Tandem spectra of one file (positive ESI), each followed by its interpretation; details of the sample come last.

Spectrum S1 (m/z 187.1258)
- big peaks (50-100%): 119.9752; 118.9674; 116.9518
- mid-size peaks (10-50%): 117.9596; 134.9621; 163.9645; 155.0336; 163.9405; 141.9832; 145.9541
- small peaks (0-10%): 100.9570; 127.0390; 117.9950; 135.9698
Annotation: Likely inorganic or metal-containing ion. (p = 0.80). Elutes at 0.5 min.

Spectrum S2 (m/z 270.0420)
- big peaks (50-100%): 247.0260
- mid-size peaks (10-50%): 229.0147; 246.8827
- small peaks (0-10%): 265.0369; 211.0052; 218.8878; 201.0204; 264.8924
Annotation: Likely metal adduct ion. (p = 0.51). Elutes at 0.6 min.

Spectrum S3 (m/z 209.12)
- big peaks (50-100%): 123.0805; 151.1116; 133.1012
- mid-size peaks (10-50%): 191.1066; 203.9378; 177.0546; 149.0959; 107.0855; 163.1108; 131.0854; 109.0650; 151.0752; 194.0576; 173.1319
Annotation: No annotation. Elutes at 1.5 min.

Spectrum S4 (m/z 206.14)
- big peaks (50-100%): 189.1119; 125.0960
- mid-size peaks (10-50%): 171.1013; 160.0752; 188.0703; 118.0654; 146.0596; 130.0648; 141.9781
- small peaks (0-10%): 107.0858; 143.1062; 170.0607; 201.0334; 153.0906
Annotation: Small ions: 143.1062 C8H15O2+. Elutes at 2.2 min.

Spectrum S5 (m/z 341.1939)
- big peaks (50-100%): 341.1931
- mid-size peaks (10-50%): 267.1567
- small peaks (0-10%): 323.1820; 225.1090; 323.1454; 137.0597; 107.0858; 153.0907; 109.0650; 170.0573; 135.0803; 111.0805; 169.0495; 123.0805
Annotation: Small ions: 169.0495 C8H9O4+, 135.0803 C9H11O+, 123.0805 C8H11O+, 111.0805 C7H11O+, 109.0650 C7H9O+, 107.0858 C8H11+. Elutes at 2.4 min.

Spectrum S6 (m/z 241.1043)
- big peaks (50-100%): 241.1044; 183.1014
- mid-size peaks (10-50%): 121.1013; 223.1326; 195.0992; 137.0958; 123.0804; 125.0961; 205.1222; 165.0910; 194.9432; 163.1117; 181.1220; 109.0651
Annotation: Small ions: 125.0961 C8H13O+. Elutes at 2.5 min.

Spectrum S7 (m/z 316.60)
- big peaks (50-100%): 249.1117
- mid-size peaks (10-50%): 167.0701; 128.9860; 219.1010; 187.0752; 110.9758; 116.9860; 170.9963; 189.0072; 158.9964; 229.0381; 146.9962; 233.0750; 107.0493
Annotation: Small ions: 107.0493 C7H7O+. Elutes at 2.6 min.

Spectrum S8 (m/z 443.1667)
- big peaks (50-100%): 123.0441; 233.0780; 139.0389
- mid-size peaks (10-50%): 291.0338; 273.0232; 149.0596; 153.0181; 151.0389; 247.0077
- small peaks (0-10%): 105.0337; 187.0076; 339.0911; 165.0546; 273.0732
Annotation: Small ions: 139.0389 C7H7O3+, 123.0441 C7H7O2+. Elutes at 2.6 min.

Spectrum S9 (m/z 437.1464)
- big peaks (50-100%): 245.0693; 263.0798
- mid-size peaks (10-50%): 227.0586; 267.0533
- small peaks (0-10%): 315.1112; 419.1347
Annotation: Unassigned. Elutes at 2.7 min.

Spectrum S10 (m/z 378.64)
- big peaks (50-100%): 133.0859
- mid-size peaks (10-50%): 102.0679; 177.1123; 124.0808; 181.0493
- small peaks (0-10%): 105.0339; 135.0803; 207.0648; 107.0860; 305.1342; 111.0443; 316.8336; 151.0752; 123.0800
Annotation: Small ions: 135.0803 C9H11O+, 133.0859 C6H13O3+, 123.0800 C8H11O+, 111.0443 C6H7O2+, 107.0860 C8H11+. Often a marker: 133.0859 (polyethylene glycol unit); isomers are possible. Elutes at 2.9 min.

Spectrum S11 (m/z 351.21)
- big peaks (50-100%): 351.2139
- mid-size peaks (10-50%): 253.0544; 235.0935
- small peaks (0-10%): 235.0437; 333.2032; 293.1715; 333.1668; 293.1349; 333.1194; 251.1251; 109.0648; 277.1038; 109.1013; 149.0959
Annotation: Small ions: 149.0959 C10H13O+, 109.1013 C8H13+, 109.0648 C7H9O+. Elutes at 2.9 min.

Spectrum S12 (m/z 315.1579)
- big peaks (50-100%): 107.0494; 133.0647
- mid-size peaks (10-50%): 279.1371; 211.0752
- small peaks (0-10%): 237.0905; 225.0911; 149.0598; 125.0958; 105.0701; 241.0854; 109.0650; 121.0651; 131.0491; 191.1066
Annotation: Small ions: 107.0494 C7H7O+. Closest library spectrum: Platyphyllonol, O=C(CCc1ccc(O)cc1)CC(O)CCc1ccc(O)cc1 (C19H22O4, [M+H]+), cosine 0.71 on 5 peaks; too weak to name it. Elutes at 3.1 min.

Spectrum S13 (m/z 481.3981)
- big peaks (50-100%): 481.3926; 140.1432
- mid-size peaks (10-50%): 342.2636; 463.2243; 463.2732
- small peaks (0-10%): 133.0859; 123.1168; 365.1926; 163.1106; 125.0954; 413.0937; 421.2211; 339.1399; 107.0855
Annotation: Small ions: 140.1432 C9H18N+, 133.0859 C6H13O3+, 123.1168 C9H15+, 107.0855 C8H11+. Elutes at 3.2 min.

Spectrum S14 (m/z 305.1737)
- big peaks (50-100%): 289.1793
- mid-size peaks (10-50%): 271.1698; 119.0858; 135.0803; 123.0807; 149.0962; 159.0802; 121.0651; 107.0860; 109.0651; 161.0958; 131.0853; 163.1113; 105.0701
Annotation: Small ions: 163.1113 C11H15O+, 149.0962 C10H13O+, 135.0803 C9H11O+, 131.0853 C10H11+, 123.0807 C8H11O+, 121.0651 C8H9O+, 119.0858 C9H11+, 109.0651 C7H9O+, 107.0860 C8H11+, 105.0701 C8H9+. Elutes at 3.2 min.

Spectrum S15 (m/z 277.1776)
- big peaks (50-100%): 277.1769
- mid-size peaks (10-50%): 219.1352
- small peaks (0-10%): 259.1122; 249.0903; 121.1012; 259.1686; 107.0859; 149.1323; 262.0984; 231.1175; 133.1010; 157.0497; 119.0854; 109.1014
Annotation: Small ions: 149.1323 C11H17+, 109.1014 C8H13+, 107.0859 C8H11+. Elutes at 3.3 min.

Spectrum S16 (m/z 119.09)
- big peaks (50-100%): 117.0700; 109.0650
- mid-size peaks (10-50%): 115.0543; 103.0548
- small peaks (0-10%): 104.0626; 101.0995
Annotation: Unassigned. Elutes at 3.3 min.

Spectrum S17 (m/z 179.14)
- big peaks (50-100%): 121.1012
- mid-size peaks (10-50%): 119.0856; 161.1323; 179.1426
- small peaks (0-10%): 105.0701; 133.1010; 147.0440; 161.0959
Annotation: Small ions: 119.0856 C9H11+, 105.0701 C8H9+. Elutes at 3.3 min.

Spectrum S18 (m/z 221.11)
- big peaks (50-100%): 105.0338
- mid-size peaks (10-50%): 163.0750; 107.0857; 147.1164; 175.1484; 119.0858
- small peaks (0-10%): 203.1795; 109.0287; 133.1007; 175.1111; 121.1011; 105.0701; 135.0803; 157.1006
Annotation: Small ions: 157.1006 C12H13+, 147.1164 C11H15+, 133.1007 C10H13+, 119.0858 C9H11+, 107.0857 C8H11+, 105.0701 C8H9+. Elutes at 3.6 min.

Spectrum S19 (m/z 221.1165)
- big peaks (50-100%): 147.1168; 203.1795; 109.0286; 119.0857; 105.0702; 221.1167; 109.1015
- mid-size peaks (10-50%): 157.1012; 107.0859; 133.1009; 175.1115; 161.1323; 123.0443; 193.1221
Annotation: Small ions: 161.1323 C12H17+, 157.1012 C12H13+, 147.1168 C11H15+, 133.1009 C10H13+, 123.0443 C7H7O2+, 119.0857 C9H11+, 109.1015 C8H13+, 109.0286 C6H5O2+, 107.0859 C8H11+, 105.0702 C8H9+. Elutes at 3.7 min.

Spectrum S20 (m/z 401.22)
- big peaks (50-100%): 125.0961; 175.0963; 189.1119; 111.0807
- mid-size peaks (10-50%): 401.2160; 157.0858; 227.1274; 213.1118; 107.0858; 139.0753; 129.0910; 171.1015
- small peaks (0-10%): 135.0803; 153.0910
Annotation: Small ions: 171.1015 C9H15O3+, 157.0858 C8H13O3+, 153.0910 C9H13O2+, 135.0803 C9H11O+, 129.0910 C7H13O2+, 125.0961 C8H13O+, 111.0807 C7H11O+, 107.0858 C8H11+. Elutes at 3.8 min.

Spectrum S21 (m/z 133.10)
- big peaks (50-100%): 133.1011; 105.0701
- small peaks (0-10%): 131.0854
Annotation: Small ions: 131.0854 C10H11+, 105.0701 C8H9+. Elutes at 3.8 min.

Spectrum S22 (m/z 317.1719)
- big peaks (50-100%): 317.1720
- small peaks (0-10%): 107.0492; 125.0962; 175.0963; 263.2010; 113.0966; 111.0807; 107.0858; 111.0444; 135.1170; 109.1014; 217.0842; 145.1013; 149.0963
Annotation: Small ions: 149.0963 C10H13O+, 145.1013 C11H13+, 135.1170 C10H15+, 125.0962 C8H13O+, 113.0966 C7H13O+, 111.0807 C7H11O+, 111.0444 C6H7O2+, 109.1014 C8H13+, 107.0858 C8H11+, 107.0492 C7H7O+. Elutes at 4.1 min.

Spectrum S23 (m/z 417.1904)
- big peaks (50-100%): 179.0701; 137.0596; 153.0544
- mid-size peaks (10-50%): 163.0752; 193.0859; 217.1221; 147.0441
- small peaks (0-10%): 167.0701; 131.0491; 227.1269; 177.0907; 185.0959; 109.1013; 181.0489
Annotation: Small ions: 153.0544 C8H9O3+, 109.1013 C8H13+. Elutes at 4.1 min.

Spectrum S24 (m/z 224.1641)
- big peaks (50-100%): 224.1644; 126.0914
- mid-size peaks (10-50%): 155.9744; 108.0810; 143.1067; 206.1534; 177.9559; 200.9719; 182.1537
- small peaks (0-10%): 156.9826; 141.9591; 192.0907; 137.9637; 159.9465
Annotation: Small ions: 143.1067 C8H15O2+, 126.0914 C7H12NO+, 108.0810 C7H10N+. Elutes at 4.3 min.

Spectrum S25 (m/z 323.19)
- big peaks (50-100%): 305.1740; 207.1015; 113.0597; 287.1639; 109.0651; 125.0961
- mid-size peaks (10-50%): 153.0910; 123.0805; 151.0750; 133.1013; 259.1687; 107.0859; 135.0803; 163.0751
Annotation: Small ions: 135.0803 C9H11O+, 133.1013 C10H13+, 125.0961 C8H13O+, 123.0805 C8H11O+, 113.0597 C6H9O2+, 109.0651 C7H9O+, 107.0859 C8H11+. Elutes at 4.3 min.

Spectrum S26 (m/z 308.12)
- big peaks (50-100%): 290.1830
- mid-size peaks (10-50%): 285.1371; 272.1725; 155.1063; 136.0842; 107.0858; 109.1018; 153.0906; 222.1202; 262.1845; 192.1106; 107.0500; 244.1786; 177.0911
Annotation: Small ions: 155.1063 C9H15O2+, 107.0858 C8H11+. Elutes at 4.4 min.

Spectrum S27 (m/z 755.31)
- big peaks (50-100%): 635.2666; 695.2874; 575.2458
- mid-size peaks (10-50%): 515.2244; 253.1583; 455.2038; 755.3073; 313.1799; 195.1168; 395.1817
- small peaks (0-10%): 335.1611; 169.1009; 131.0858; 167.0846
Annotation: Small ions: 169.1009 C13H13+, 131.0858 C10H11+. Elutes at 4.5 min.

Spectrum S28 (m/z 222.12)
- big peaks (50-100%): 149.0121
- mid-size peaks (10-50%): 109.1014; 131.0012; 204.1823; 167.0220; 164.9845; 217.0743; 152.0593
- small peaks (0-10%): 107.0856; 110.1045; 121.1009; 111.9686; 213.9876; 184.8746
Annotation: No confident match or formula. Elutes at 4.5 min.

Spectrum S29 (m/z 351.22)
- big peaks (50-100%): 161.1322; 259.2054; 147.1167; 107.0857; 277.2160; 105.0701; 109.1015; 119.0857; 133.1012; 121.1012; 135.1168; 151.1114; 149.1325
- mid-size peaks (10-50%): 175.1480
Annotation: Small ions: 161.1322 C12H17+, 151.1114 C10H15O+, 149.1325 C11H17+, 147.1167 C11H15+, 135.1168 C10H15+, 133.1012 C10H13+, 119.0857 C9H11+, 109.1015 C8H13+, 107.0857 C8H11+, 105.0701 C8H9+. Elutes at 4.5 min.

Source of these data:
The study covers: Homo sapiens, Felis catus
Acquired on: qExactive
Study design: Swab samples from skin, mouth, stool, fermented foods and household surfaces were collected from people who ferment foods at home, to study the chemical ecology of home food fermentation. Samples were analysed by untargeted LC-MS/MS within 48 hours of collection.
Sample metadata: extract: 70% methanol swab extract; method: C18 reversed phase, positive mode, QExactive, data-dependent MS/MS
Data set: Fermentation Festival Samples GNPS
Tags: Fermentation
